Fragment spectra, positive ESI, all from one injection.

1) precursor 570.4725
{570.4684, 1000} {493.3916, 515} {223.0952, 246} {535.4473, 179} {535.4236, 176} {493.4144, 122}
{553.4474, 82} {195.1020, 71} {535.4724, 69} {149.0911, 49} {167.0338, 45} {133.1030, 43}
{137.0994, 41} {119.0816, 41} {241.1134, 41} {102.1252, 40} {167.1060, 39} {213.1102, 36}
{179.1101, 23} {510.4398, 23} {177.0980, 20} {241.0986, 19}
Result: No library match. No confident formula. Losses from the precursor: NH3 to 553.4474. Low-mass fragments fit 149.0911 C5H13N2O3+. Retention time: 362 s.

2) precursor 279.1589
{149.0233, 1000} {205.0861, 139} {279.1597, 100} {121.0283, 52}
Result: C16H23O4+; most likely C16H22O4 as [M+H]+. No structure assigned. (p = 0.88). Retention time: 145 s.
Possible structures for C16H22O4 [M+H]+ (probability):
Dibutyl phthalate, CCCCOC(=O)c1ccccc1C(=O)OCCCC (38%)
Diisobutyl phthalate, CC(C)COC(=O)c1ccccc1C(=O)OCC(C)C (7%)
Octyl hydrogen phthalate, CCCCCCCCOC(=O)c1ccccc1C(=O)O (6%)
none of these (49%)
Fragment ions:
121.0283 C7H5O2+ loss of C9H18O2
149.0233 C8H5O3+ loss of C8H18O
205.0861 C12H13O3+ loss of C4H10O
279.1597 C16H23O4+ precursor

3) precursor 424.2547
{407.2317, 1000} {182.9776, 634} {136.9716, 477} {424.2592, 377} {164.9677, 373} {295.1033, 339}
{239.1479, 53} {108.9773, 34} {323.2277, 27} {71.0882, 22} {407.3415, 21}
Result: C20H42NO4S2+; most likely C20H38O4S2 as [M+NH4]+. No structure assigned. (p = 0.95). Retention time: 237 s.
Possible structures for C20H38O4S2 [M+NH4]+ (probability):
CCCCC(CC)COC(=O)CSSCC(=O)OCC(CC)CCCC (29%)
CC(C)CCCCCOC(=O)CSSCC(=O)OCCCCCC(C)C (14%)
octyl 2-[(2-octoxy-2-oxoethyl)disulfanyl]acetate, CCCCCCCCOC(=O)CSSCC(=O)OCCCCCCCC (7%)
CCCCC(C)CCOC(=O)CSSCC(=O)OCCC(C)CCCC (4%)
CC(C)CCC(C)COC(=O)CSSCC(=O)OCC(C)CCC(C)C (3%)
none of these (43%)
Fragment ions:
136.9716 C3H5O2S2+
164.9677 C4H5O3S2+
182.9776 C4H7O4S2+
295.1033 C12H23O4S2+ loss of C8H19N
424.2592 C20H42NO4S2+ precursor

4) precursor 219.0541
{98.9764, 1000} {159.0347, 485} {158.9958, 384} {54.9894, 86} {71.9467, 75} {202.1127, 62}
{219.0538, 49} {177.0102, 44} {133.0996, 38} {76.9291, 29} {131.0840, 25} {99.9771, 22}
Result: Reads as metal adduct ion. (p = 0.60). Retention time: 323 s.

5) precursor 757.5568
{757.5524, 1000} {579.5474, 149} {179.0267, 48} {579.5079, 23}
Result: Ion formula probably C44H78NaO8+. This ion alone may not settle the call. (p = 0.62). Retention time: 382 s.
Fragment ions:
579.5079 C38H68NaO2+ loss of C6H10O6
757.5524 C44H78NaO8+ precursor

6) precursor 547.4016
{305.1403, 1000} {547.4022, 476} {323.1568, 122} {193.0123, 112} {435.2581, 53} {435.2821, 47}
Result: Ion formula probably C33H55O6+. A better scan would help confirm this. Retention time: 405 s.

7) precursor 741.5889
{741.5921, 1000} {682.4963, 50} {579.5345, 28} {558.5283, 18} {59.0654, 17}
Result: Ion formula probably C42H82N2O6P+. This ion alone may not settle the call. Retention time: 391 s.

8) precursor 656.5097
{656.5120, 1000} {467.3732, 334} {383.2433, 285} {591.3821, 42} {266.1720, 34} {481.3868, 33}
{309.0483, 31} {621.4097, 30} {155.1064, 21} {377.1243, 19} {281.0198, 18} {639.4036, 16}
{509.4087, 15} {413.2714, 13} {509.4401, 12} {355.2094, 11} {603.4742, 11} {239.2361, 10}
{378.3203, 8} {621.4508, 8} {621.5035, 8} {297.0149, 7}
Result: Ion formula probably C37H70NO8+. Retention time: 279 s.
Fragment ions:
155.1064 C9H15O2+
383.2433 C21H35O6+
467.3732 C28H51O5+ loss of C9H19NO3
481.3868 C29H53O5+ loss of C8H17NO3
656.5120 C37H70NO8+ precursor

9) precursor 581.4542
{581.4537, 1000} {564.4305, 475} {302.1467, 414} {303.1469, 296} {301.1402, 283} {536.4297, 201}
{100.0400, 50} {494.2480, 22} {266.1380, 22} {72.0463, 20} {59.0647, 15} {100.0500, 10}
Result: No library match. No confident formula. Losses from the precursor: CH3NO to 536.4297. Low-mass fragments fit 100.0400 C4H6NO2+. Retention time: 312 s.

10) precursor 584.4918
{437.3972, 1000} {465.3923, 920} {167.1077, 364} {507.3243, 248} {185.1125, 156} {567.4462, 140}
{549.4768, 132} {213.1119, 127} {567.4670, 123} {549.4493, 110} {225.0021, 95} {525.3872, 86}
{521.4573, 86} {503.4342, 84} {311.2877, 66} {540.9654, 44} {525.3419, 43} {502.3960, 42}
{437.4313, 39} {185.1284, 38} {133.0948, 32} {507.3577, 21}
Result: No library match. Formula candidates: C34H66NO6+ (62% of fragment height). Low-mass fragments fit 167.1077 C10H15O2+. Retention time: 359 s.

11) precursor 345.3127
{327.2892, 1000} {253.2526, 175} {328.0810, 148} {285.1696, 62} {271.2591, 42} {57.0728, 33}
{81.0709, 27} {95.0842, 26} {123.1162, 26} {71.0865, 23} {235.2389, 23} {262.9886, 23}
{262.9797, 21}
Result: Ion formula probably C22H42NaO+. This ion alone may not settle the call. Much of the strong signal is not assigned to this ion. Retention time: 186 s.

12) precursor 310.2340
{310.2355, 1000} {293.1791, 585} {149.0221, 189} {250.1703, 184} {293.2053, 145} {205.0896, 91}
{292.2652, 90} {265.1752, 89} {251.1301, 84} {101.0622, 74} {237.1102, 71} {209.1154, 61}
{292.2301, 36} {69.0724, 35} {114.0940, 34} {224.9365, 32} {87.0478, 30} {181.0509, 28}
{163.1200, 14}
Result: Ion formula probably C16H33NNaO3+. This ion alone may not settle the call. Retention time: 55 s.

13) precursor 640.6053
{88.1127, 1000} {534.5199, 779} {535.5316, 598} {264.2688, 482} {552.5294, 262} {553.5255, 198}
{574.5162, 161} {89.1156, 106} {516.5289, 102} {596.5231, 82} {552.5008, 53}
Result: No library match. Formula candidates: C43H78NO2+ (71% of fragment height). Under C43H78NO2+: peaks explained: 534.5199 C35H68NO2+, 264.2688 C18H34N+. Retention time: 429 s.

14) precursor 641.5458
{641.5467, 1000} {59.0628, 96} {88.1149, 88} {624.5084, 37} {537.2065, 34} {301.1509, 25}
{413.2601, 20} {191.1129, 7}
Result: Ion formula probably C37H73N2O6+. This ion alone may not settle the call. Retention time: 363 s.

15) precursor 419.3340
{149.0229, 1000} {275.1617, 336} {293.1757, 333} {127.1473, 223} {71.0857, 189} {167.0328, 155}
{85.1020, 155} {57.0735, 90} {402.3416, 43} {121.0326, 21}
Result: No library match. No confident formula. Low-mass fragments fit 127.1473 C9H19+, 85.1020 C6H13+, 71.0857 C5H11+. Retention time: 234 s.

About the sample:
Organism or sample type: Mus musculus
Sample metadata: run type: standard; strain: C57BL/6; material: lipid standards
Data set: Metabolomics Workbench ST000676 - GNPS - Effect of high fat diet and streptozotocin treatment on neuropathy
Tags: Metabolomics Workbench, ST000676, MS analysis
